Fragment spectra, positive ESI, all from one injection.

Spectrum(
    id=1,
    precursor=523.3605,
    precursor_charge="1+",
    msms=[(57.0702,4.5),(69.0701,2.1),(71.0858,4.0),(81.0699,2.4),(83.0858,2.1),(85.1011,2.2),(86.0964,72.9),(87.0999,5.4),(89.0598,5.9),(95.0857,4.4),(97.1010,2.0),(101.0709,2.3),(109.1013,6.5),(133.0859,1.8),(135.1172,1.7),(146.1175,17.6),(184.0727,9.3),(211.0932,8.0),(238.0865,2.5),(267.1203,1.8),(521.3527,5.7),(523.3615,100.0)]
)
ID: Low-mass fragments fit 146.1175 C7H16NO2+, 109.1013 C8H13+, 95.0857 C7H11+, 89.0598 C4H9O2+, 86.0964 C5H12N+, 71.0858 C5H11+, 57.0702 C4H9+. Retention 502 s.

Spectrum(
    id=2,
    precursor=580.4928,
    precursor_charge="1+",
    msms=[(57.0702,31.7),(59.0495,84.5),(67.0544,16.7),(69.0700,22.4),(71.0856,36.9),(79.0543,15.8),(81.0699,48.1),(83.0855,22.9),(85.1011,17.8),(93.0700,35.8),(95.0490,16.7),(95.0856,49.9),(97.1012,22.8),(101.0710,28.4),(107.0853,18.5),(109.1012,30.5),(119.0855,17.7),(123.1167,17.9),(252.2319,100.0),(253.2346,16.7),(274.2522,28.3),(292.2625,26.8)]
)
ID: Tentative composition C35H66NO5+. Estimated probability 0.55. Retention 536 s.
Annotated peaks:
- 57.0702 C4H9+
- 59.0495 C3H7O+
- 67.0544 C5H7+
- 69.0700 C5H9+
- 71.0856 C5H11+
- 79.0543 C6H7+
- 81.0699 C6H9+
- 83.0855 C6H11+
- 85.1011 C6H13+
- 93.0700 C7H9+
- 95.0490 C6H7O+
- 95.0856 C7H11+
- 97.1012 C7H13+
- 107.0853 C8H11+
- 109.1012 C8H13+
- 119.0855 C9H11+
- 123.1167 C9H15+
- 252.2319 C16H30NO+
- 274.2522 C19H32N+

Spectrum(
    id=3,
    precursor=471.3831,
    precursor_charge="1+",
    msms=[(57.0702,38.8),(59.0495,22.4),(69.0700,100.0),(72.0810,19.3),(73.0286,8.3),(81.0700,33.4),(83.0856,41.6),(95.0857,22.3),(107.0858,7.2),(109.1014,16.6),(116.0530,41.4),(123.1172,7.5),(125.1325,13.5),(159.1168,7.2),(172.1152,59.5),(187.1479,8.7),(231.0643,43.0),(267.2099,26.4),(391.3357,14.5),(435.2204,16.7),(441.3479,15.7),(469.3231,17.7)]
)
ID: Tentative composition C31H51O3+. Estimated probability 0.80. Retention 505 s.
Annotated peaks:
- 57.0702 C4H9+
- 59.0495 C3H7O+
- 69.0700 C5H9+
- 73.0286 C3H5O2+
- 81.0700 C6H9+
- 83.0856 C6H11+
- 95.0857 C7H11+
- 107.0858 C8H11+
- 109.1014 C8H13+
- 123.1172 C9H15+
- 125.1325 C9H17+
- 159.1168 C12H15+
- 187.1479 C14H19+
- 267.2099 C20H27+
- 391.3357 C29H43+

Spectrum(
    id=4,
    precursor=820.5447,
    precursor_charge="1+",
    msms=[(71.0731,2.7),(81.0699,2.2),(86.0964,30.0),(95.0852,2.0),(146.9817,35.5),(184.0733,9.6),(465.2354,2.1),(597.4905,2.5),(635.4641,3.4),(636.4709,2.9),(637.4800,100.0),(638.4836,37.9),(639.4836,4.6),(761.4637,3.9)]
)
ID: Ion C44H80NNaO9P+, likely [M+Na]+ of C44H80NO9P; structure open. Estimated probability 0.74. Retention 515 s.
Annotated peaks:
- 86.0964 C5H12N+
- 146.9817 C2H5NaO4P+

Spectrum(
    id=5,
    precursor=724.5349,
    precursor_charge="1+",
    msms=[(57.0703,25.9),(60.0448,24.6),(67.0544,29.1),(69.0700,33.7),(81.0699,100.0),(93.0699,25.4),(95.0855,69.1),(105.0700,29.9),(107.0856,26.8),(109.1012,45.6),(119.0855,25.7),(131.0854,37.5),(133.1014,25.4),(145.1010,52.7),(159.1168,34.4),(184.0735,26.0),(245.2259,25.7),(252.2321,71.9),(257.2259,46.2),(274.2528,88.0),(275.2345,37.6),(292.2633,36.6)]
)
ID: Probably HexCer 35:4;O3, C41H73NO9, as [M+H]+. Estimated probability 0.78. Retention 523 s.
Annotated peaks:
- 57.0703 C4H9+
- 60.0448 C2H6NO+
- 67.0544 C5H7+
- 69.0700 C5H9+
- 81.0699 C6H9+
- 93.0699 C7H9+
- 95.0855 C7H11+
- 105.0700 C8H9+
- 107.0856 C8H11+
- 109.1012 C8H13+
- 119.0855 C9H11+
- 131.0854 C10H11+
- 133.1014 C10H13+
- 145.1010 C11H13+
- 159.1168 C12H15+
- 184.0735 C9H12O4+•
- 245.2259 C18H29+
- 252.2321 C16H30NO+
- 257.2259 C19H29+
- 274.2528 C19H32N+
- 292.2633 C19H34NO+

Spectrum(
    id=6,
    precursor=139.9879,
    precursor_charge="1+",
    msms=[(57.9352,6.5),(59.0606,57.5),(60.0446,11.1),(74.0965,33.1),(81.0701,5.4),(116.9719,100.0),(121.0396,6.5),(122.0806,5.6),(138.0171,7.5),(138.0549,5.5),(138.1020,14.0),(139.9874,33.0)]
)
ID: No annotation. Retention 505 s.

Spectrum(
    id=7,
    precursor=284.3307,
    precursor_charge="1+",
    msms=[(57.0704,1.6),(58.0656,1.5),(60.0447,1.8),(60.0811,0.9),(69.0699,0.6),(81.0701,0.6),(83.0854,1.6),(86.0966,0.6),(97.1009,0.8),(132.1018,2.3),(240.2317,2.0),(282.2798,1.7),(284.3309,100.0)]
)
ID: Tentative composition C19H42N+. The call may need more than this one scan. Retention 518 s.

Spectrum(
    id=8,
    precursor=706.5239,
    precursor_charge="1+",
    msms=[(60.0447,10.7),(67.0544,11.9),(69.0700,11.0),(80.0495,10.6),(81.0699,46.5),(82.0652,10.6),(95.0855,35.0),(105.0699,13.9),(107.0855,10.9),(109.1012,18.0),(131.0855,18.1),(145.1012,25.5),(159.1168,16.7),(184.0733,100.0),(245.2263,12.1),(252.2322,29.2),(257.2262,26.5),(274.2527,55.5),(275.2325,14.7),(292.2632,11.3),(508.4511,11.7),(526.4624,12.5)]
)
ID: Precursor loses C6H12O6 to 526.4624. Low-mass fragments fit 159.1168 C12H15+, 145.1012 C11H13+, 131.0855 C10H11+, 109.1012 C8H13+, 107.0855 C8H11+, 105.0699 C8H9+, 95.0855 C7H11+, 82.0652 C5H8N+, 81.0699 C6H9+, 80.0495 C5H6N+, 69.0700 C5H9+, 67.0544 C5H7+, 60.0447 C2H6NO+. Retention 515 s.

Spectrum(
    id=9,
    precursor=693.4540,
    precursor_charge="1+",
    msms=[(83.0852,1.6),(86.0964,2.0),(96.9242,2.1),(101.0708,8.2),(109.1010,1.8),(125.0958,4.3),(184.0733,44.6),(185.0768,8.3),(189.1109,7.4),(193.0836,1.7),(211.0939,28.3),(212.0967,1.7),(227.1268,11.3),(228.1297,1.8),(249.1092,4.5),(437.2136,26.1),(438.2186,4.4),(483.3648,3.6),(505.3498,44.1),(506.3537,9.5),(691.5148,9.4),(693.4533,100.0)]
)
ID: Low-mass fragments fit 125.0958 C8H13O+, 101.0708 C4H9N2O+. Retention 520 s.

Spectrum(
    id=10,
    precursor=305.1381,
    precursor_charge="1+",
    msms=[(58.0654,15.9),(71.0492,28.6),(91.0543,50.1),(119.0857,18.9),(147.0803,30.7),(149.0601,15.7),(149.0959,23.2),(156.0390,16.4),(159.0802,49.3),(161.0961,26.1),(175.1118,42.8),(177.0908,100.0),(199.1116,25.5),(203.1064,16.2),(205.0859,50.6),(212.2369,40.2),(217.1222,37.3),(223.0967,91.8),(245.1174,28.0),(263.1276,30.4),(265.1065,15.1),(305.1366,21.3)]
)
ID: Tentative composition C17H21O5+. Estimated probability 0.78. Retention 505 s.
Annotated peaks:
- 71.0492 C4H7O+
- 91.0543 C7H7+
- 119.0857 C9H11+
- 147.0803 C10H11O+
- 149.0601 C9H9O2+
- 149.0959 C10H13O+
- 159.0802 C11H11O+
- 161.0961 C11H13O+
- 175.1118 C12H15O+
- 177.0908 C11H13O2+
- 199.1116 C14H15O+
- 203.1064 C13H15O2+
- 205.0859 C12H13O3+
- 217.1222 C14H17O2+
- 223.0967 C12H15O4+
- 245.1174 C15H17O3+
- 263.1276 C15H19O4+
- 265.1065 C14H17O5+
- 305.1366 C17H21O5+ precursor

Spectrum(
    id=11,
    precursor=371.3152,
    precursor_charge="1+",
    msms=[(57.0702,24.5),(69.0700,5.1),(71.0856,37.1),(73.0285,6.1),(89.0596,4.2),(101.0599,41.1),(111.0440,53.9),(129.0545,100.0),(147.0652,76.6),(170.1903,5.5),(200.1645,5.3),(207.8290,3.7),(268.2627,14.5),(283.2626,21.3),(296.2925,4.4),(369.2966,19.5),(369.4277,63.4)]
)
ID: Likely Di(2-ethylhexyl) adipate, CCCCC(CC)COC(=O)CCCCC(=O)OCC(CC)CCCC (C22H42O4, [M+H]+). Likely class: Fatty Acyls. Estimated probability 0.85. Retention 530 s.
Ranked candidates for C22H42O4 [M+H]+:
- 85% Di(2-ethylhexyl) adipate, CCCCC(CC)COC(=O)CCCCC(=O)OCC(CC)CCCC
- 15% something else
Annotated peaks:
- 57.0702 C4H9+
- 69.0700 C5H9+
- 71.0856 C5H11+
- 73.0285 C3H5O2+
- 101.0599 C5H9O2+
- 111.0440 C6H7O2+
- 129.0545 C6H9O3+
- 147.0652 C6H11O4+
- 283.2626 C18H35O2+

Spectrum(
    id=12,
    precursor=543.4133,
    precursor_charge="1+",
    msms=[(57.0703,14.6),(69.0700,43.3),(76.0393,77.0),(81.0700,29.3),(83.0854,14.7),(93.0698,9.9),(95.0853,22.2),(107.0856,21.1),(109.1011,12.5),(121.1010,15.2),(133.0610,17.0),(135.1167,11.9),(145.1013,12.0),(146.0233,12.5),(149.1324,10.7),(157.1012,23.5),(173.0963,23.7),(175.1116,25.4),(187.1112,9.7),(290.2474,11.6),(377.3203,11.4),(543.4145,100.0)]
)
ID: Low-mass fragments fit 157.1012 C12H13+, 149.1324 C11H17+, 145.1013 C11H13+, 135.1167 C10H15+, 121.1010 C9H13+, 109.1011 C8H13+, 107.0856 C8H11+, 95.0853 C7H11+, 93.0698 C7H9+, 83.0854 C6H11+, 81.0700 C6H9+, 76.0393 C2H6NO2+, 69.0700 C5H9+, 57.0703 C4H9+. Retention 507 s.

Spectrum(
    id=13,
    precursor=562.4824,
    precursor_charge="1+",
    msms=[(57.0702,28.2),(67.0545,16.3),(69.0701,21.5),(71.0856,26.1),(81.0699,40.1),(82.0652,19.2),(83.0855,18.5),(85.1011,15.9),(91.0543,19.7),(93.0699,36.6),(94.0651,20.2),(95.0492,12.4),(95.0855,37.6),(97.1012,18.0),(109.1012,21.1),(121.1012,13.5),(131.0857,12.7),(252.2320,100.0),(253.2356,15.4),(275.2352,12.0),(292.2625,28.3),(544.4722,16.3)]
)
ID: A weak lead: Cer 35:4;O3, C35H63NO4, [M+H]+. Estimated probability 0.57. Retention 512 s.
Annotated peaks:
- 57.0702 C4H9+
- 67.0545 C5H7+
- 69.0701 C5H9+
- 71.0856 C5H11+
- 81.0699 C6H9+
- 82.0652 C5H8N+
- 83.0855 C6H11+
- 85.1011 C6H13+
- 91.0543 C7H7+
- 93.0699 C7H9+
- 94.0651 C6H8N+
- 95.0492 C6H7O+
- 95.0855 C7H11+
- 97.1012 C7H13+
- 109.1012 C8H13+
- 121.1012 C9H13+
- 131.0857 C10H11+
- 252.2320 C16H30NO+
- 544.4722 C35H62NO3+

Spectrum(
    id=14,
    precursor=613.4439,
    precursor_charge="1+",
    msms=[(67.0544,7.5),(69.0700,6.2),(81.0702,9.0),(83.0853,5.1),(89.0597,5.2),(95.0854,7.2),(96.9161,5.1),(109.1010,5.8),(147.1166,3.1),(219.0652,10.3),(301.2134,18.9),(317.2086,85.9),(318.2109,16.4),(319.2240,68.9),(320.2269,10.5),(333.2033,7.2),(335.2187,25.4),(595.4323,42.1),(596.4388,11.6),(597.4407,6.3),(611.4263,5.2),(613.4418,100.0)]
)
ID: Candidate ion formulas, none certain: C36H62NaO6+, score 0.32. Low-mass fragments fit 109.1010 C8H13+, 95.0854 C7H11+, 89.0597 C4H9O2+, 83.0853 C6H11+, 81.0702 C6H9+, 69.0700 C5H9+, 67.0544 C5H7+. Retention 507 s.

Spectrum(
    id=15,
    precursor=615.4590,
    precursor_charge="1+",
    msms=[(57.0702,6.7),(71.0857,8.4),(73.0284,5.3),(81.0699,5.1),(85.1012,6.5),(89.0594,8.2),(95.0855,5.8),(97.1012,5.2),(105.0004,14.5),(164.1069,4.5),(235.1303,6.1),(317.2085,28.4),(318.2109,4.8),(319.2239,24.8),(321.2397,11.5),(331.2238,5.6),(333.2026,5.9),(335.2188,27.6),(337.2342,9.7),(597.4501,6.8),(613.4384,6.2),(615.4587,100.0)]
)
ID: Tentative composition C36H64NaO6+. Estimated probability 0.88. Retention 520 s.
Annotated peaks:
- 57.0702 C4H9+
- 71.0857 C5H11+
- 73.0284 C3H5O2+
- 81.0699 C6H9+
- 85.1012 C6H13+
- 95.0855 C7H11+
- 97.1012 C7H13+
- 235.1303 C12H20NaO3+
- 317.2085 C18H30NaO3+
- 319.2239 C18H32NaO3+
- 321.2397 C18H34NaO3+
- 331.2238 C19H32NaO3+
- 333.2026 C18H30NaO4+
- 335.2188 C18H32NaO4+
- 337.2342 C18H34NaO4+
- 597.4501 C36H62NaO5+
- 615.4587 C36H64NaO6+ precursor

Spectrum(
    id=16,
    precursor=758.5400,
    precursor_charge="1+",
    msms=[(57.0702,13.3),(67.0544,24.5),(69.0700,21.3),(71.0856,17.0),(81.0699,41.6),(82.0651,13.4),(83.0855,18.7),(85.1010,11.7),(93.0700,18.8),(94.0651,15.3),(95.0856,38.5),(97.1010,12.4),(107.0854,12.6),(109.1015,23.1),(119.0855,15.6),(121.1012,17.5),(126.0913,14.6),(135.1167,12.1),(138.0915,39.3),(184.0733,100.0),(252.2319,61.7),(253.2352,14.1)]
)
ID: Low-mass fragments fit 138.0915 C8H12NO+, 135.1167 C10H15+, 126.0913 C7H12NO+, 121.1012 C9H13+, 119.0855 C9H11+, 109.1015 C8H13+, 107.0854 C8H11+, 97.1010 C7H13+, 95.0856 C7H11+, 94.0651 C6H8N+, 93.0700 C7H9+, 85.1010 C6H13+, 83.0855 C6H11+, 82.0651 C5H8N+, 81.0699 C6H9+, 71.0856 C5H11+, 69.0700 C5H9+, 67.0544 C5H7+, 57.0702 C4H9+. Retention 512 s.

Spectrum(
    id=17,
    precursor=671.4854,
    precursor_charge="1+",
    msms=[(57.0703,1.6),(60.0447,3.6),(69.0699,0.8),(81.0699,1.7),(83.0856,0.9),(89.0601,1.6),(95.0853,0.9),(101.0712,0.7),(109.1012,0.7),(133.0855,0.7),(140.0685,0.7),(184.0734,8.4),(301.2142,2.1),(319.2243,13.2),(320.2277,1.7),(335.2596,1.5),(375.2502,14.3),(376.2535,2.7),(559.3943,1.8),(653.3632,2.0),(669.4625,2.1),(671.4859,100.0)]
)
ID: Low-mass fragments fit 109.1012 C8H13+, 95.0853 C7H11+, 89.0601 C4H9O2+, 83.0856 C6H11+, 81.0699 C6H9+, 69.0699 C5H9+, 60.0447 C2H6NO+, 57.0703 C4H9+. Retention 502 s.

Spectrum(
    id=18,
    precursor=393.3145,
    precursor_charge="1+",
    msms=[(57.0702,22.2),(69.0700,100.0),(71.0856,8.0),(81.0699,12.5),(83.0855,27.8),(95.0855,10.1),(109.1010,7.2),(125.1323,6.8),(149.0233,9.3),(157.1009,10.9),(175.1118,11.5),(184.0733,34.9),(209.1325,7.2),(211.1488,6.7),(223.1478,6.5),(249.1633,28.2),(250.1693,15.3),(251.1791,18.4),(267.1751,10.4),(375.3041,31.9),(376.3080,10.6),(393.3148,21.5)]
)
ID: Precursor loses H2O to 375.3041. Low-mass fragments fit 157.1009 C12H13+, 125.1323 C9H17+, 109.1010 C8H13+, 95.0855 C7H11+, 83.0855 C6H11+, 81.0699 C6H9+, 71.0856 C5H11+, 69.0700 C5H9+, 57.0702 C4H9+. Retention 513 s.

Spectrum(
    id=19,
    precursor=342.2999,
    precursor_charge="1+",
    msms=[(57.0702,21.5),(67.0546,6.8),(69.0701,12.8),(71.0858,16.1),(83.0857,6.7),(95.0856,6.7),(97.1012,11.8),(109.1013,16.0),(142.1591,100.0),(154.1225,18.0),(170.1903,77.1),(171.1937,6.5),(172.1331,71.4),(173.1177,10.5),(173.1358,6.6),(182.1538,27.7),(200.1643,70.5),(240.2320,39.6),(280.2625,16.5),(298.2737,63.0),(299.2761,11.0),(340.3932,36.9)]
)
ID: Tentative composition C20H40NO3+. Estimated probability 0.70. Retention 502 s.
Annotated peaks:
- 57.0702 C4H9+
- 67.0546 C5H7+
- 69.0701 C5H9+
- 71.0858 C5H11+
- 83.0857 C6H11+
- 95.0856 C7H11+
- 97.1012 C7H13+
- 109.1013 C8H13+
- 142.1591 C9H20N+
- 154.1225 C9H16NO+
- 170.1903 C11H24N+
- 172.1331 C9H18NO2+
- 173.1177 C9H17O3+
- 182.1538 C11H20NO+
- 200.1643 C11H22NO2+
- 240.2320 C15H30NO+
- 298.2737 C18H36NO2+

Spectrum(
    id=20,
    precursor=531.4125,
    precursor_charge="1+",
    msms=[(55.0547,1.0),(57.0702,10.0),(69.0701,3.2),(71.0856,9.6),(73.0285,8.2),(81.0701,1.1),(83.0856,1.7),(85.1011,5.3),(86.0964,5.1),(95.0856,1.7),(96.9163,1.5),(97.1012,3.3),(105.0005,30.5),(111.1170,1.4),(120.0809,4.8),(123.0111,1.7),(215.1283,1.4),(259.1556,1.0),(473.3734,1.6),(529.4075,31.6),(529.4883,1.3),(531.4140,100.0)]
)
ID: Low-mass fragments fit 120.0809 C8H10N+, 97.1012 C7H13+, 95.0856 C7H11+, 86.0964 C5H12N+, 85.1011 C6H13+, 83.0856 C6H11+, 73.0285 C3H5O2+, 71.0856 C5H11+, 69.0701 C5H9+, 57.0702 C4H9+. Retention 520 s.

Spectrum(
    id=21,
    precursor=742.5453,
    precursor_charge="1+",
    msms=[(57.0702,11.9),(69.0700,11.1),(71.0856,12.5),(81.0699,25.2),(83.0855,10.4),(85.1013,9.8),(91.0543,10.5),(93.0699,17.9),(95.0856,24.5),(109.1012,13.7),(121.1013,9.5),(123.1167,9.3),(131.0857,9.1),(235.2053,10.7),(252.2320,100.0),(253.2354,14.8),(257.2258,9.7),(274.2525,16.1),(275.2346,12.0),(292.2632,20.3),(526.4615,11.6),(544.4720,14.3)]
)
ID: A weak lead: HexCer 35:3;O4, C41H75NO10, [M+H]+. Estimated probability 0.51. Retention 510 s.
Annotated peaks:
- 57.0702 C4H9+
- 69.0700 C5H9+
- 71.0856 C5H11+
- 81.0699 C6H9+
- 83.0855 C6H11+
- 85.1013 C6H13+
- 91.0543 C7H7+
- 93.0699 C7H9+
- 95.0856 C7H11+
- 109.1012 C8H13+
- 121.1013 C9H13+
- 123.1167 C9H15+
- 131.0857 C10H11+
- 235.2053 C16H27O+
- 252.2320 C16H30NO+
- 257.2258 C19H29+
- 274.2525 C19H32N+
- 292.2632 C19H34NO+
- 544.4720 C35H62NO3+

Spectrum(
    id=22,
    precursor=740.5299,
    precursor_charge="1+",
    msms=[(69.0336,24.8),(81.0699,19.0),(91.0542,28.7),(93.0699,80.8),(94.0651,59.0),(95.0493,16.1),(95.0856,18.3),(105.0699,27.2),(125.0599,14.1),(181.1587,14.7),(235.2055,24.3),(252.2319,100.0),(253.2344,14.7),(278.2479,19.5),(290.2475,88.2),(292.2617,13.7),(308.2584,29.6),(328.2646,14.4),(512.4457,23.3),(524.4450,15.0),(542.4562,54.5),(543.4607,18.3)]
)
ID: Tentative composition C41H74NO10+. Estimated probability 0.75. Retention 528 s.
Annotated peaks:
- 69.0336 C4H5O+
- 81.0699 C6H9+
- 91.0542 C7H7+
- 93.0699 C7H9+
- 95.0493 C6H7O+
- 95.0856 C7H11+
- 105.0699 C8H9+
- 125.0599 C7H9O2+
- 181.1587 C12H21O+
- 235.2055 C16H27O+
- 252.2319 C16H30NO+
- 278.2479 C18H32NO+
- 290.2475 C19H32NO+
- 308.2584 C19H34NO2+
- 512.4457 C34H58NO2+
- 542.4562 C35H60NO3+

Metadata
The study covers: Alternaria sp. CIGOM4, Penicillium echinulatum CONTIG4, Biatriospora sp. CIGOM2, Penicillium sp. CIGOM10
Instrument: Q Exactive Plus
Run details: material: rice culture organic extract
Title: CIGOM SELECTED 15 g 20210726 MASSIVE
